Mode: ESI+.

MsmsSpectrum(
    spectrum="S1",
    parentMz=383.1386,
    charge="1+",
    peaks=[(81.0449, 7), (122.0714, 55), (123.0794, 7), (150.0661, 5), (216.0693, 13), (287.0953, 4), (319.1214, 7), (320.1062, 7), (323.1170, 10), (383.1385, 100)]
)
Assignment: Ion C16H23N4O5S+, likely [M+H]+ of C16H22N4O5S; structure open. (p = 0.78). RT 3.2 min.
Assigned peaks: m/z 81.0449 C4H5N2+ | m/z 122.0714 C6H8N3+ | m/z 123.0794 C6H9N3+• | m/z 150.0661 C7H8N3O+ | m/z 216.0693 C9H14NO3S+ | m/z 287.0953 C13H19O5S+ (C3H4N4 lost) | m/z 320.1062 C15H18N3O3S+ (CH5NO2 lost) | m/z 323.1170 C14H19N4O3S+ (C2H4O2 lost) | m/z 383.1385 C16H23N4O5S+ precursor

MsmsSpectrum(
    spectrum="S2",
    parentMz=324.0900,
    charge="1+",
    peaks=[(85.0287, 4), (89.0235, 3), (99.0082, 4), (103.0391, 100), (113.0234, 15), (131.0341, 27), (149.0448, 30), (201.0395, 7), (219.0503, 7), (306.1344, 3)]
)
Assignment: Candidate ion formulas, none certain: C15H18NO5S+, score 0.66; C9H19NNaO10+, score 0.31. Top candidate: [M+H]+ of C15H17NO5S. Under C15H18NO5S+: fragments: 149.0448 C5H9O5+, 131.0341 C5H7O4+, 113.0234 C5H5O3+, 103.0391 C4H7O3+. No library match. RT 3.3 min.

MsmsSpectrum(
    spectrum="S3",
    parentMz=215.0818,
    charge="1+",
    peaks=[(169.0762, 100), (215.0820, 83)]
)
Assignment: Ion C12H11N2O2+, likely [M+H]+ of C12H10N2O2; structure open. (p = 0.86). RT 3.2 min.
Assigned peaks: m/z 169.0762 C11H9N2+ (CH2O2 lost) | m/z 215.0820 C12H11N2O2+ precursor
Possible structures for C12H10N2O2 [M+H]+ (probability): 4,9-dihydro-3H-pyrido[3,4-b]indole-3-carboxylic acid, O=C(O)C1Cc2c([nH]c3ccccc23)C=N1: 32% | not listed: 68%

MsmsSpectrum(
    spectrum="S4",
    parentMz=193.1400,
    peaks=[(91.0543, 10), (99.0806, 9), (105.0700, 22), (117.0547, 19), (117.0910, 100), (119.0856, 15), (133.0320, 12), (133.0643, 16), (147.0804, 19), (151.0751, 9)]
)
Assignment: No formula scored well. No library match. RT 3.3 min.

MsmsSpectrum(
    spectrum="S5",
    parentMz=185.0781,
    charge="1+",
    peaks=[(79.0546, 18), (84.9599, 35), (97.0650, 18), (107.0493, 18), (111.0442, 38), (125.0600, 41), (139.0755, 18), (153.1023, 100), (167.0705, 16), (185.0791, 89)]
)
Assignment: Small ions: 111.0442 C6H7O2+. No formula scored well. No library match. RT 3.2 min.

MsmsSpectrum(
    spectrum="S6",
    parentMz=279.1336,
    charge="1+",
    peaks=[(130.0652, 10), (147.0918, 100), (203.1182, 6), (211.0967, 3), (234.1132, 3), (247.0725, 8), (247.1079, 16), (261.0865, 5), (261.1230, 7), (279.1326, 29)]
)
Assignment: Likely alpha-ribazole, Cc1cc2ncn(C3OC(CO)C(O)C3O)c2cc1C (C14H18N2O4, [M+H]+). Class: Nucleoside and nucleotide analogues. (p = 0.78). RT 3.3 min.
Assigned peaks: m/z 130.0652 C9H8N+ | m/z 147.0918 C9H11N2+ | m/z 203.1182 C12H15N2O+ (C2H4O3 lost) | m/z 247.1079 C13H15N2O3+ (CH4O lost) | m/z 261.1230 C14H17N2O3+ (H2O lost) | m/z 279.1326 C14H19N2O4+ precursor
Possible structures for C14H18N2O4 [M+H]+ (probability): alpha-ribazole, Cc1cc2ncn(C3OC(CO)C(O)C3O)c2cc1C: 78% | not listed: 22%

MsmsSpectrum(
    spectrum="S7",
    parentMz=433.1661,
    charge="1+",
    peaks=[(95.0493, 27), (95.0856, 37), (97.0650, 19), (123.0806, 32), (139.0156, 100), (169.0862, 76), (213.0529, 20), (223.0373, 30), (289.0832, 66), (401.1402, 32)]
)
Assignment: Precursor loses CH4O to 401.1402. Small ions: 123.0806 C8H11O+, 97.0650 C6H9O+, 95.0856 C7H11+, 95.0493 C6H7O+. No formula scored well. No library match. RT 3.2 min.

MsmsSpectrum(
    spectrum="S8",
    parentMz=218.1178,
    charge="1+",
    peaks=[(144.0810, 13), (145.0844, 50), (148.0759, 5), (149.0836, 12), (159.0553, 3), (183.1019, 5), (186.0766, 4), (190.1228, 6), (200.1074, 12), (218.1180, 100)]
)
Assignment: Ion formula C13H16NO2+; adduct and structure open. RT 3.3 min.

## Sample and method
Organism: Pseudo-nitzschia hasleana
Instrument: Q-Exactive
Material: culture dissolved organic matter
Extract: unfiltered
Dataset: Pseudonitzschia Metabolomes
